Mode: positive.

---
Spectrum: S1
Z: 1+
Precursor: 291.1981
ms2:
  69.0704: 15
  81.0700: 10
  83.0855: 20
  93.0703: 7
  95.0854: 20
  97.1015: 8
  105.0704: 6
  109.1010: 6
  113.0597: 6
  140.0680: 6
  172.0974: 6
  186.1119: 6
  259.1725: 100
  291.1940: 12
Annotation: Neutral losses: CH4O to 259.1725. Small ions: 97.1015 C7H13+, 83.0855 C6H11+, 81.0700 C6H9+, 69.0704 C5H9+. Candidate ion formulas, none certain: C15H31O3S+, score 0.36. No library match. RT = 5.6 min

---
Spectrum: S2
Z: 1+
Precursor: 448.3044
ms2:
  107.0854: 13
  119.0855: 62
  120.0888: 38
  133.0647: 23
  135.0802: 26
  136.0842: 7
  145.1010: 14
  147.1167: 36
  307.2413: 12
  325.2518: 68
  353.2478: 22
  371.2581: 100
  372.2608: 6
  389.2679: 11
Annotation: Ion C26H42NO5+, likely [M+NH4]+ of C26H38O5; structure open. Likely class: Steroids and steroid derivatives. This scan alone may not settle the call. RT = 5.5 min.
Fragment ions: 389.2679 = C24H37O4+ (loss of C2H5NO); 371.2581 = C24H35O3+ (loss of C2H7NO2); 353.2478 = C24H33O2+ (loss of C2H9NO3); 325.2518 = C23H33O+; 307.2413 = C23H31+; 147.1167 = C11H15+; 145.1010 = C11H13+; 135.0802 = C9H11O+; 133.0647 = C9H9O+; 119.0855 = C9H11+; 107.0854 = C8H11+

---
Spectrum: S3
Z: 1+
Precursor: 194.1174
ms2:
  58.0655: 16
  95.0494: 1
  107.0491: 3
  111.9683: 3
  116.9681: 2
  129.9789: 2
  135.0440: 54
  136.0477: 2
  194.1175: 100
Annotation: Tentatively (4-carboxyphenyl)methyl-trimethylazanium, C[N+](C)(C)Cc1ccc(C(=O)O)cc1 (C11H16NO2, [M]+). RT = 5.8 min.
Chance of each structure for C11H16NO2 [M]+: (4-carboxyphenyl)methyl-trimethylazanium, C[N+](C)(C)Cc1ccc(C(=O)O)cc1 (0.58); (3-carboxyphenyl)methyl-trimethylazanium, C[N+](C)(C)Cc1cccc(C(=O)O)c1 (0.06); none of these (0.36)
Fragment ions: 194.1175 = C11H16NO2+ (precursor); 135.0440 = C8H7O2+ (loss of C3H9N); 107.0491 = C7H7O+ (loss of C4H9NO); 58.0655 = C3H8N+

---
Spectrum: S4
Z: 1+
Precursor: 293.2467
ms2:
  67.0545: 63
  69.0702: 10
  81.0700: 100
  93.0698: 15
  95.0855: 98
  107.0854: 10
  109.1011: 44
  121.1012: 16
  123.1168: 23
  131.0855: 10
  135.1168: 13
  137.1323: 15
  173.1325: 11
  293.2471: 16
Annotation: A weak lead: FA 18:3 methyl ester, C19H32O2, [M+H]+. RT = 5.5 min.
Fragment ions: 293.2471 = C19H33O2+ (precursor); 137.1323 = C10H17+; 135.1168 = C10H15+; 131.0855 = C10H11+; 123.1168 = C9H15+; 121.1012 = C9H13+; 109.1011 = C8H13+; 107.0854 = C8H11+; 95.0855 = C7H11+; 93.0698 = C7H9+; 81.0700 = C6H9+; 69.0702 = C5H9+; 67.0545 = C5H7+

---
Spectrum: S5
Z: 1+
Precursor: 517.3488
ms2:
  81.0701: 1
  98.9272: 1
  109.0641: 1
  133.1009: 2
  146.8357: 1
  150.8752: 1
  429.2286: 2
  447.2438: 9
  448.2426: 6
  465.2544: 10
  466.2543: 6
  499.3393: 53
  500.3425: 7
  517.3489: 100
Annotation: Composition C29H50NaO6+; not identified further. This scan alone may not settle the call. RT = 5.5 min.
Fragment ions: 517.3489 = C29H50NaO6+ (precursor); 499.3393 = C29H48NaO5+ (loss of H2O)

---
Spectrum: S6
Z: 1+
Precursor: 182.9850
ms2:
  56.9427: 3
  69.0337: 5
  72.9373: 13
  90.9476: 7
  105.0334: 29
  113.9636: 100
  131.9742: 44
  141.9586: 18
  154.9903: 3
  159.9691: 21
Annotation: Reads as inorganic or metal-containing ion. RT = 5.6 min

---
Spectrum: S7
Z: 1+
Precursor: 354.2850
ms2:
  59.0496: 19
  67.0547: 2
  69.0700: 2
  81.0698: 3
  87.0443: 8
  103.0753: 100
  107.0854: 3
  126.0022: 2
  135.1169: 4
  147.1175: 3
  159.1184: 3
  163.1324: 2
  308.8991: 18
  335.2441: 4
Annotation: Ion C17H40NO6+, likely [M+NH4]+ of C17H36O6; structure open. Likely class: Organooxygen compounds. RT = 5.7 min.
Chance of each structure for C17H36O6 [M+NH4]+: CCCCCCOCCOCCOCCOCCOCCOC (0.15); none of these (0.85)
Fragment ions: 103.0753 = C5H11O2+; 87.0443 = C4H7O2+; 59.0496 = C3H7O+

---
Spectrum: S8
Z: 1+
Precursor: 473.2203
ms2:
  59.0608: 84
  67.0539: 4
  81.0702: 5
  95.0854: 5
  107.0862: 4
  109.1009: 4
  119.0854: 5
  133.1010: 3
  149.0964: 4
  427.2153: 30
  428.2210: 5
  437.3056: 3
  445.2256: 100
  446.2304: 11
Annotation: Neutral losses: CO to 445.2256, CH2O2 to 427.2153. Small ions: 119.0854 C9H11+, 95.0854 C7H11+, 59.0608 C2H7N2+. Candidate ion formulas, none certain: C26H34ClN2O4+, score 0.20; C32H29N2O2+, score 0.10. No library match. RT = 5.5 min

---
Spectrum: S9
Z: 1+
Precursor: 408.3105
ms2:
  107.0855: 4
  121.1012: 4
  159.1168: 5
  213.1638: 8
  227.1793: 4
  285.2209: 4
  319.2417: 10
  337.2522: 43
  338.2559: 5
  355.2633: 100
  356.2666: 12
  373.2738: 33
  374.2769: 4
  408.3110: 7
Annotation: Tentatively 7alpha-hydroxy-3-oxo-5beta-cholan-24-oate, CC(CCC(=O)O)C1CCC2C3C(O)CC4CC(=O)CCC4(C)C3CCC12C or a related isomer (C24H38O4, [M+NH4]+). Likely class: Steroids and steroid derivatives. RT = 5.8 min.
Chance of each structure for C24H38O4 [M+NH4]+: Apocholic acid, CC(CCC(=O)O)C1CCC2=C3CCC4CC(O)CCC4(C)C3CC(O)C21C (0.30); 7alpha-hydroxy-3-oxo-5beta-cholan-24-oate, CC(CCC(=O)O)C1CCC2C3C(O)CC4CC(=O)CCC4(C)C3CCC12C (0.12); none of these (0.58)
Fragment ions: 408.3110 = C24H42NO4+ (precursor); 373.2738 = C24H37O3+ (loss of H2O + NH3); 355.2633 = C24H35O2+ (loss of 2 H2O + NH3); 337.2522 = C24H33O+ (loss of H9NO3); 319.2417 = C24H31+ (loss of H11NO4); 213.1638 = C16H21+; 159.1168 = C12H15+

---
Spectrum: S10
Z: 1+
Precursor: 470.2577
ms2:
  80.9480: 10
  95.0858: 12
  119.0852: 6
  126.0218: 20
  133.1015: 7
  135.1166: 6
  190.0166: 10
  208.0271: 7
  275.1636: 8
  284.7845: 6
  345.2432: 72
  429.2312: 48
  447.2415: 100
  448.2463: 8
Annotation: Small ions: 135.1166 C10H15+, 133.1015 C10H13+, 119.0852 C9H11+, 95.0858 C7H11+. Formula: undetermined. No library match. RT = 5.8 min

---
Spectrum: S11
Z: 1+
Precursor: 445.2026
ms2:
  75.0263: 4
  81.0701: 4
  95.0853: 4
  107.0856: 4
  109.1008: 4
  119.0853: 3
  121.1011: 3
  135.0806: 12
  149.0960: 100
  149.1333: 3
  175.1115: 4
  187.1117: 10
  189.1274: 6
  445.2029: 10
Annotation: Small ions: 149.0960 C10H13O+, 135.0806 C9H11O+. Candidate ion formulas, none certain: C25H33O5S+, score 0.24. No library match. RT = 5.8 min

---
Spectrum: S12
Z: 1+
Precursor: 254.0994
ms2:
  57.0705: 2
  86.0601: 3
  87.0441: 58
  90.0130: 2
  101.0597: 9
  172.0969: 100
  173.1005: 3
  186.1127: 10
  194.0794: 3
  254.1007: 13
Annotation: Tentatively 2-[acetyl(2-acetyloxyethyl)amino]ethyl acetate, CC(=O)OCCN(CCOC(C)=O)C(C)=O (C10H17NO5, [M+Na]+). Likely class: Carboxylic acids and derivatives. RT = 5.6 min.
Chance of each structure for C10H17NO5 [M+Na]+: 2-[acetyl(2-acetyloxyethyl)amino]ethyl acetate, CC(=O)OCCN(CCOC(C)=O)C(C)=O (0.65); none of these (0.35)
Fragment ions: 254.1007 = C10H17NNaO5+ (precursor); 186.1127 = C9H16NO3+ (loss of CHNaO2); 172.0969 = C8H14NO3+ (loss of C2H3NaO2); 101.0597 = C5H9O2+; 87.0441 = C4H7O2+

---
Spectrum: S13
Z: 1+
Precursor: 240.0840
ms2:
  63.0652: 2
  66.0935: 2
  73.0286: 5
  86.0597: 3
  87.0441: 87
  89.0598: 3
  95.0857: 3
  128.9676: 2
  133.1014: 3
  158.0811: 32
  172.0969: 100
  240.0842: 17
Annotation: Tentative composition C9H15NNaO5+. Another ion of the same compound would help confirm this. RT = 5.6 min.
Fragment ions: 240.0842 = C9H15NNaO5+ (precursor); 172.0969 = C8H14NO3+ (loss of CHNaO2); 158.0811 = C7H12NO3+ (loss of C2H3NaO2); 87.0441 = C4H7O2+; 73.0286 = C3H5O2+

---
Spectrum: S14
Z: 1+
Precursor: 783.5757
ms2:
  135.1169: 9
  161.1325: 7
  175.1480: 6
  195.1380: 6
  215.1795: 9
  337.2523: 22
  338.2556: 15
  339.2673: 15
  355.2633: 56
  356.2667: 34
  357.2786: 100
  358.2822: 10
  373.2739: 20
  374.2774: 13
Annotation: Tentative composition C48H79O8+. RT = 5.8 min.
Chance of each structure for C48H78O8 [M+H]+: CC(CCC(=O)O)C1CCC2C3C(O)CC4CC(OC(=O)CCC(C)C5CCC6C7C(O)CC8CC(O)CCC8(C)C7CC(O)C56C)CCC4(C)C3CCC12C (0.08); CC(CCC(=O)OC1CCC2(C)C(C1)CC(O)C1C2CC(O)C2(C)C(C(C)CCC(=O)O)CCC12)C1CCC2C3CCC4CC(O)CCC4(C)C3CC(O)C12C (0.03); none of these (0.89)
Fragment ions: 373.2739 = C24H37O3+; 357.2786 = C24H37O2+; 355.2633 = C24H35O2+; 339.2673 = C24H35O+; 337.2523 = C24H33O+; 215.1795 = C16H23+; 195.1380 = C12H19O2+; 175.1480 = C13H19+; 161.1325 = C12H17+; 135.1169 = C10H15+

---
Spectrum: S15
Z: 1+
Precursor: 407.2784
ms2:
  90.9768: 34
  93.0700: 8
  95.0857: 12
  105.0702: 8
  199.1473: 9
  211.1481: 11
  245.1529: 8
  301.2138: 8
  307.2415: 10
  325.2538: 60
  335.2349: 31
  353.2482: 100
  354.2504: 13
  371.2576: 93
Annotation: Tentatively 3-alpha-7-beta-12-keto, CC(CCC(=O)O)C1CCC2C3C(O)CC4CC(O)CCC4(C)C3CC(=O)C12C (C24H38O5, [M+H]+). Likely class: Steroids and steroid derivatives. RT = 5.6 min.
Chance of each structure for C24H38O5 [M+H]+: 3-alpha-7-beta-12-keto, CC(CCC(=O)O)C1CCC2C3C(O)CC4CC(O)CCC4(C)C3CC(=O)C12C (0.58); 3alpha,12beta-Dihydroxy-11-oxo-5beta-cholan-24-oic Acid, CC(CCC(=O)O)C1CCC2C3CCC4CC(O)CCC4(C)C3C(=O)C(O)C12C (0.04); 3alpha,9alpha-Dihydroxy-11-oxo-5beta-cholan-24-oic Acid, CC(CCC(=O)O)C1CCC2C3CCC4CC(O)CCC4(C)C3(O)C(=O)CC12C (0.03); CC(CCC(=O)O)C1CCC2C3C(O)C(=O)C4CC(O)CCC4(C)C3CCC12C (0.03); none of these (0.32)
Fragment ions: 371.2576 = C24H35O3+ (loss of 2 H2O); 353.2482 = C24H33O2+ (loss of 3 H2O); 325.2538 = C23H33O+ (loss of CH6O4); 307.2415 = C23H31+; 245.1529 = C16H21O2+; 211.1481 = C16H19+; 199.1473 = C15H19+; 105.0702 = C8H9+; 95.0857 = C7H11+; 93.0700 = C7H9+

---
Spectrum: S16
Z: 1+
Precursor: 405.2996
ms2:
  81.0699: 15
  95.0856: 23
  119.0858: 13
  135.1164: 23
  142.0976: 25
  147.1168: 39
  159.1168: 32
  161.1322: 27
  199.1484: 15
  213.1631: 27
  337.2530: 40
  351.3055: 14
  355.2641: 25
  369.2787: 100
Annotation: [M+H]+ of C25H40O4; probably COC(=O)CCC(C)C1CCC2C3CC(=O)C4CC(O)CCC4(C)C3CCC12C or a near isomer. Likely class: Steroids and steroid derivatives. RT = 5.7 min.
Chance of each structure for C25H40O4 [M+H]+: COC(=O)CCC(C)C1CCC2C3C(=O)CC4CC(O)CCC4(C)C3CCC12C (0.24); COC(=O)CCC(C)C1CCC2C3CC(=O)C4CC(O)CCC4(C)C3CCC12C (0.08); none of these (0.68)
Fragment ions: 369.2787 = C25H37O2+ (loss of 2 H2O); 355.2641 = C24H35O2+ (loss of CH6O2); 337.2530 = C24H33O+ (loss of CH8O3); 213.1631 = C16H21+; 199.1484 = C15H19+; 161.1322 = C12H17+; 159.1168 = C12H15+; 147.1168 = C11H15+; 135.1164 = C10H15+; 119.0858 = C9H11+; 95.0856 = C7H11+; 81.0699 = C6H9+

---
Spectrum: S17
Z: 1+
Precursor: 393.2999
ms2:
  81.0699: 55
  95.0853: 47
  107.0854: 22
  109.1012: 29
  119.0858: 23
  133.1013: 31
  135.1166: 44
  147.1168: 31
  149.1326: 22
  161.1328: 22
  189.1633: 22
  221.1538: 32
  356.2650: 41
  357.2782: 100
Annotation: Tentatively Hyodeoxycholic acid, CC(CCC(=O)O)C1CCC2C3CC(O)C4CC(O)CCC4(C)C3CCC12C or a related isomer (C24H40O4, [M+H]+). Likely class: Steroids and steroid derivatives. RT = 5.5 min.
Fragment ions: 357.2782 = C24H37O2+ (loss of 2 H2O); 221.1538 = C14H21O2+; 189.1633 = C14H21+; 161.1328 = C12H17+; 149.1326 = C11H17+; 147.1168 = C11H15+; 135.1166 = C10H15+; 133.1013 = C10H13+; 119.0858 = C9H11+; 109.1012 = C8H13+; 107.0854 = C8H11+; 95.0853 = C7H11+; 81.0699 = C6H9+

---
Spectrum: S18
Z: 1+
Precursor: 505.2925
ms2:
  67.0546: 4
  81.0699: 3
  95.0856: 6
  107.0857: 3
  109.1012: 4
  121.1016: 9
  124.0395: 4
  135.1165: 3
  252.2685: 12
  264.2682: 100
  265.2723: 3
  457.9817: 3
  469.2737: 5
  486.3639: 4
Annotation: Small ions: 121.1016 C9H13+, 95.0856 C7H11+. Formula: undetermined. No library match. RT = 5.9 min

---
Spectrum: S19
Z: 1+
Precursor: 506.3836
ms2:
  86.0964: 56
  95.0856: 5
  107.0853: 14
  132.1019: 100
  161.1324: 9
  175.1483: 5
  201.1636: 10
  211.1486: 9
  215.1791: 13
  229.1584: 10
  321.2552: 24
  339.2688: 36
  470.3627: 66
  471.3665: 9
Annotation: [M+H]+ of C30H51NO5; probably leucinodeoxycholic acid, CC(C)CC(NC(=O)CCC(C)C1CCC2C3CCC4CC(O)CCC4(C)C3CC(O)C12C)C(=O)O or a near isomer. Likely class: Steroids and steroid derivatives. RT = 6.0 min.
Chance of each structure for C30H51NO5 [M+H]+: leucinodeoxycholic acid, CC(C)CC(NC(=O)CCC(C)C1CCC2C3CCC4CC(O)CCC4(C)C3CC(O)C12C)C(=O)O (0.73); Ile-DCA, CCC(C)C(NC(=O)CCC(C)C1CCC2C3CCC4CC(O)CCC4(C)C3CC(O)C12C)C(=O)O (0.03); none of these (0.24)
Fragment ions: 470.3627 = C30H48NO3+ (loss of 2 H2O); 229.1584 = C16H21O+; 215.1791 = C16H23+; 211.1486 = C16H19+; 201.1636 = C15H21+; 175.1483 = C13H19+; 161.1324 = C12H17+; 132.1019 = C6H14NO2+; 107.0853 = C8H11+; 95.0856 = C7H11+; 86.0964 = C5H12N+

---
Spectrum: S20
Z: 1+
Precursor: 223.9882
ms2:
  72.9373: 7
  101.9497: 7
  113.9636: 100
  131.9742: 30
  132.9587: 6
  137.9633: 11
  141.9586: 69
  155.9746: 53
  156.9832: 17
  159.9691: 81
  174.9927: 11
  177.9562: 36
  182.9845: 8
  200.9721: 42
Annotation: Reads as inorganic or metal-containing ion. RT = 5.6 min

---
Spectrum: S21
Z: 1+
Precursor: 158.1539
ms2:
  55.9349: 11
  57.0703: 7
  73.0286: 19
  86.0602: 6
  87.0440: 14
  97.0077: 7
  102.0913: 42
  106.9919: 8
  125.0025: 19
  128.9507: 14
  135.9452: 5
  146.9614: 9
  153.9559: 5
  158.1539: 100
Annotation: Ion C9H20NO+, likely [M+H]+ of C9H19NO; structure open. RT = 5.5 min

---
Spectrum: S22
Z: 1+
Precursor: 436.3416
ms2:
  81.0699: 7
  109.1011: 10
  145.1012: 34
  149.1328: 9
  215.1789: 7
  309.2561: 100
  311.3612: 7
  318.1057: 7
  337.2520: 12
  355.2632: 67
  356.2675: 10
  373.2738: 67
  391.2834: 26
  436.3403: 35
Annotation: Ion C26H46NO4+, likely [M+NH4]+ of C26H42O4; structure open. Likely class: Steroids and steroid derivatives. RT = 5.4 min.
Chance of each structure for C26H42O4 [M+NH4]+: CCOC(=O)CCC(C)C1CCC2C3CCC4CC(O)CCC4(C)C3CC(=O)C12C (in silico) (0.13); COC(=O)CCC(C)C1CCC2C3CCC4CC(OC)CCC4(C)C3CC(=O)C12C (0.06); none of these (0.81)
Fragment ions: 436.3403 = C26H46NO4+ (precursor); 391.2834 = C24H39O4+ (loss of C2H7N); 373.2738 = C24H37O3+ (loss of C2H9NO); 355.2632 = C24H35O2+ (loss of C2H11NO2); 337.2520 = C24H33O+ (loss of C2H13NO3); 215.1789 = C16H23+; 149.1328 = C11H17+; 145.1012 = C11H13+; 109.1011 = C8H13+; 81.0699 = C6H9+

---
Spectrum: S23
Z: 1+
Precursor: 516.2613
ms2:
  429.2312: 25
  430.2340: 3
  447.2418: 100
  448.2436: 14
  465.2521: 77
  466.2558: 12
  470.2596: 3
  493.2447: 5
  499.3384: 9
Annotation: Candidate ion formulas, none certain: C25H42NO8S+, score 0.32. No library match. RT = 5.4 min

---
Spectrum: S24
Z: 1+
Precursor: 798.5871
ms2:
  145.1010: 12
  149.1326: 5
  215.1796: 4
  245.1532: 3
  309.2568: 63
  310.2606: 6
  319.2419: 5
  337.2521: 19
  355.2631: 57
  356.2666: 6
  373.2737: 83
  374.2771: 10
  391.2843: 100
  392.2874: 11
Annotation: [2M+NH4]+ of C24H38O4; probably 12-Ketolithocholic acid, CC(CCC(=O)O)C1CCC2C3CCC4CC(O)CCC4(C)C3CC(=O)C12C or a near isomer. Likely class: Steroids and steroid derivatives. Another ion of the same compound would help confirm this. RT = 5.4 min.
Fragment ions: 391.2843 = C24H39O4+; 373.2737 = C24H37O3+; 355.2631 = C24H35O2+; 337.2521 = C24H33O+; 319.2419 = C24H31+; 309.2568 = C23H33+; 215.1796 = C16H23+; 149.1326 = C11H17+; 145.1010 = C11H13+

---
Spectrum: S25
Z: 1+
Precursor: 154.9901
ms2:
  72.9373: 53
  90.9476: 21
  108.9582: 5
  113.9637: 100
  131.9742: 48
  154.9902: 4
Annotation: Reads as inorganic or metal-containing ion. RT = 5.6 min

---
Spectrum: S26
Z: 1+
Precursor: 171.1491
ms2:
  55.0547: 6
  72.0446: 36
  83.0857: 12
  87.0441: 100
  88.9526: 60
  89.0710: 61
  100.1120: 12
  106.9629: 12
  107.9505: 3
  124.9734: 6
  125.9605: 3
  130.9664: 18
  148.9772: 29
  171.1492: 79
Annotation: Ion C9H19N2O+, likely [M+H]+ of C9H18N2O; structure open. Much of the strong signal is not assigned to this ion. RT = 5.9 min

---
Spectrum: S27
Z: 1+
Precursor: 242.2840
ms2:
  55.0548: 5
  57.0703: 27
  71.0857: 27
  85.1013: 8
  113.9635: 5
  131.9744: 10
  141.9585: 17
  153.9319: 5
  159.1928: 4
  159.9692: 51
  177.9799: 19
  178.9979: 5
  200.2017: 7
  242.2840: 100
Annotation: Composition C16H36N+; not identified further. This scan alone may not settle the call. RT = 5.9 min

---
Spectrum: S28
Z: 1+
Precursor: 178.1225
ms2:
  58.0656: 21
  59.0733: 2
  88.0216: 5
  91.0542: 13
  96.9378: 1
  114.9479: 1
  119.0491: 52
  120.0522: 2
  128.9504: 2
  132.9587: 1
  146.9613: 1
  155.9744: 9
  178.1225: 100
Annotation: Ion C11H16NO+, likely [M]+ of C11H16NO; structure open. This scan alone may not settle the call. RT = 5.5 min.
Chance of each structure for C11H16NO [M]+: (2-formylphenyl)methyl-trimethylazanium, C[N+](C)(C)Cc1ccccc1C=O (0.31); trimethyl(phenacyl)azanium, C[N+](C)(C)CC(=O)c1ccccc1 (0.12); (3-formylphenyl)methyl-trimethylazanium, C[N+](C)(C)Cc1cccc(C=O)c1 (0.11); (4-formylphenyl)methyl-trimethylazanium, C[N+](C)(C)Cc1ccc(C=O)cc1 (0.09); none of these (0.37)
Fragment ions: 178.1225 = C11H16NO+ (precursor); 119.0491 = C8H7O+ (loss of C3H9N); 91.0542 = C7H7+ (loss of C4H9NO); 58.0656 = C3H8N+

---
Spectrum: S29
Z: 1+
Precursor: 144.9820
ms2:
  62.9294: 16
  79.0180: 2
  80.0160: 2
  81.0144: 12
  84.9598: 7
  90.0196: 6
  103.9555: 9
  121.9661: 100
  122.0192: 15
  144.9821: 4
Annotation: Reads as inorganic or metal-containing ion. RT = 6.0 min

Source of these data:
Sample origin: Mus musculus
Acquired on: Q Exactive
Study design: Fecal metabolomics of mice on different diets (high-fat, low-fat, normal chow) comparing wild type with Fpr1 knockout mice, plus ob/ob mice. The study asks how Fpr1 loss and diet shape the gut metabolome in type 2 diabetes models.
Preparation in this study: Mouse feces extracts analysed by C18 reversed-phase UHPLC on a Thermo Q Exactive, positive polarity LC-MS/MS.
Genotype: wild type
Material: feces
Medium: low-fat diet
Dataset: SEED - Fpr1
MassIVE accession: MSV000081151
